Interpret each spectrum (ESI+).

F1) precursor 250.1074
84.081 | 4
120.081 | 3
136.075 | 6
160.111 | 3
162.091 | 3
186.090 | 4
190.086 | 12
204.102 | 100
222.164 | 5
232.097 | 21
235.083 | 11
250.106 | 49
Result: C13H16NO4+; most likely C13H15NO4 as [M+H]+. No structure assigned. Likely class: Carboxylic acids and derivatives. Confidence 0.74. Elutes at 2.8 min.
Annotated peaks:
- 84.081 C5H10N+
- 136.075 C8H10NO+
- 190.086 C11H12NO2+
- 204.102 C12H14NO2+
- 232.097 C13H14NO3+
- 250.106 precursor

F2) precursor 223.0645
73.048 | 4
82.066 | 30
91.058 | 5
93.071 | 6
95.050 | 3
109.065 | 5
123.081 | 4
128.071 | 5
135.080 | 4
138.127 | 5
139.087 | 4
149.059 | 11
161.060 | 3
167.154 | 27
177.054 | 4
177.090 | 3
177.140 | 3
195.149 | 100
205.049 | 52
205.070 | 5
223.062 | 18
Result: Reads as siloxane background ion. This scan alone may not settle the call. Confidence 0.80. Elutes at 2.8 min.

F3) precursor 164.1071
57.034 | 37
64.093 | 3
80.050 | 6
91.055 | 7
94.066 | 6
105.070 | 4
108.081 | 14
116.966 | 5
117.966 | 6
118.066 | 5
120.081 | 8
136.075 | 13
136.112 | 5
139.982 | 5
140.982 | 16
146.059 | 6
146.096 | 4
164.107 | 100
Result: C10H14NO+; most likely C10H13NO as [M+H]+. No structure assigned. Confidence 0.84. Elutes at 2.9 min.
Ranked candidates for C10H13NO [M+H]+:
- 5-propionyl-2,3-dihydro-1H-pyrrolizine, CCC(=O)c1ccc2n1CCC2 (0.41)
- other (0.59)
Annotated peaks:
- 57.034 C3H5O+
- 80.050 C5H6N+
- 91.055 C7H7+
- 94.066 C6H8N+
- 105.070 C8H9+
- 108.081 C7H10N+
- 118.066 C8H8N+
- 120.081 C8H10N+
- 136.075 C8H10NO+
- 136.112 C9H14N+
- 164.107 precursor

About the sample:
Listed for the study as a whole: Botrytis cinerea, Bacillus subtilis
Mass spectrometer: Q Exactive HF
Study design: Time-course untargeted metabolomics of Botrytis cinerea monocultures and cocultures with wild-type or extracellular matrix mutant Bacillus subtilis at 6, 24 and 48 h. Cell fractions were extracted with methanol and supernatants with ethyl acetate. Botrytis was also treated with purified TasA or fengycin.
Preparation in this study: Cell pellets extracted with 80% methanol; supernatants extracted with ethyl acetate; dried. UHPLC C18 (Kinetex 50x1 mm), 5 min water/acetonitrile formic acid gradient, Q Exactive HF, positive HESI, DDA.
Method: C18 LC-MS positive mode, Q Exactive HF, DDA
Data set: Botrytis-Bacillus - Interaction
Tags: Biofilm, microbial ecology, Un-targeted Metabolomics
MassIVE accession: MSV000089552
